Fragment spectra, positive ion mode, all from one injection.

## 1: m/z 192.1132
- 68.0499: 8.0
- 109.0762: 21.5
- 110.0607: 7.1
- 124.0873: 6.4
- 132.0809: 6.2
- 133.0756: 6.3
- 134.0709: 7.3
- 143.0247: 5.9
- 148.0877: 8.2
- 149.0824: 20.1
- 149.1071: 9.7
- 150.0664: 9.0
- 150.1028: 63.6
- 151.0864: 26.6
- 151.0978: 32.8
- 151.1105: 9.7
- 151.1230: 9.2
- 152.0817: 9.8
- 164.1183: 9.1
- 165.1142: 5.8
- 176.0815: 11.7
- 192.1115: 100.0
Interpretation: Neutral losses: CO to 164.1183, C2H2O to 150.1028, C3H6 to 150.0664, HNCO to 149.1071. By mass alone: 164.1183 C9H14N3+, 152.0817 C7H10N3O+, 151.0978 C7H11N4+, 151.0864 C8H11N2O+, 150.1028 C8H12N3+, 149.1071 C9H13N2+, 149.0824 C7H9N4+, 134.0709 C7H8N3+, 133.0756 C8H9N2+, 132.0809 C9H10N+, 124.0873 C6H10N3+, 110.0607 C6H8NO+, 109.0762 C6H9N2+, 68.0499 C4H6N+. RT = 13.7 min

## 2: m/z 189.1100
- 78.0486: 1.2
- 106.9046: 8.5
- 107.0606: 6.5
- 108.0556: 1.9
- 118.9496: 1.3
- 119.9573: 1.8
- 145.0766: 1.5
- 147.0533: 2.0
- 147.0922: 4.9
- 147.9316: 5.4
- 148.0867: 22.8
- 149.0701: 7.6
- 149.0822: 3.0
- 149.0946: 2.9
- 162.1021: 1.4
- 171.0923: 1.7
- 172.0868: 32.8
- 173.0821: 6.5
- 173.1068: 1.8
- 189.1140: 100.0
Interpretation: By mass alone: 108.0556 C5H6N3+, 107.0606 C6H7N2+. RT = 13.7 min

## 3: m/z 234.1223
- 59.0607: 34.3 <C2H7N2+>
- 73.0286: 48.5 <C3H5O2+>
- 109.0760: 30.7 <C6H9N2+>
- 124.0867: 28.1 <C6H10N3+>
- 133.0758: 13.4 <C8H9N2+>
- 135.0915: 24.7 <C8H11N2+ (C4H5NO2 lost)>
- 150.1024: 32.2 <C8H12N3+ (C4H4O2 lost)>
- 174.1026: 57.9 <C10H12N3+ (C2H4O2 lost)>
- 175.0856: 30.3
- 175.0975: 38.7
- 175.1230: 23.5 <C11H15N2+ (CHNO2 lost)>
- 176.0818: 37.3 <C9H10N3O+ (C3H6O lost)>
- 188.0911: 23.6
- 191.0926: 20.2
- 191.1297: 26.5
- 192.1102: 49.3
- 192.1273: 16.8
- 192.1501: 30.9
- 193.0949: 31.8
- 193.1086: 22.3
- 216.1120: 12.8
- 234.1237: 100.0 <C12H16N3O2+ precursor>
Interpretation: Ion formula probably C12H16N3O2+. RT = 13.8 min

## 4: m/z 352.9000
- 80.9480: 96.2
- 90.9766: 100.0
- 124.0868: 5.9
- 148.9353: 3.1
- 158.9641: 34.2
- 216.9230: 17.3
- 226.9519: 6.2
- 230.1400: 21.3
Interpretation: Reads as inorganic or metal-containing ion. RT = 13.8 min

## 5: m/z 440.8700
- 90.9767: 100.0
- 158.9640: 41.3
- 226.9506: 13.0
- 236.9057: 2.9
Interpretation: Reads as inorganic or metal-containing ion. RT = 13.9 min

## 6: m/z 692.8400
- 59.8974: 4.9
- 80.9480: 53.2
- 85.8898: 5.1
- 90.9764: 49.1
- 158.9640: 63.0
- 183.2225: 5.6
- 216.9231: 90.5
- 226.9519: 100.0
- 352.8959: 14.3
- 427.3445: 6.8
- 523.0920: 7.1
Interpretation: Reads as inorganic or metal-containing ion. RT = 13.9 min

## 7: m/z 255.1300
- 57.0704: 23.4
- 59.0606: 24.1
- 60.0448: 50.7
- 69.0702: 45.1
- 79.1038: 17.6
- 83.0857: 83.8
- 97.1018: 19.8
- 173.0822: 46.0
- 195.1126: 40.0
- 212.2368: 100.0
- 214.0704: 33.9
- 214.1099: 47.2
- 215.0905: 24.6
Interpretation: By mass alone: 83.0857 C6H11+, 69.0702 C5H9+, 60.0448 C2H6NO+, 59.0606 C2H7N2+. RT = 13.9 min

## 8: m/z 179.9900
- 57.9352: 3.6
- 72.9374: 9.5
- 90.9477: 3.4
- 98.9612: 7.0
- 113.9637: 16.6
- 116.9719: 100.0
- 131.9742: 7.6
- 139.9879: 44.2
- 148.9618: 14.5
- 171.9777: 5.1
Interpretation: Reads as inorganic or metal-containing ion. RT = 13.9 min

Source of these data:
Instrument: Q Exactive
Run type: blank
Method: C18 RP-UHPLC positive, Q Exactive
Title: cheese cultures - Jan 2018
Tags: cheese, bacteria, fungi, untargeted
MassIVE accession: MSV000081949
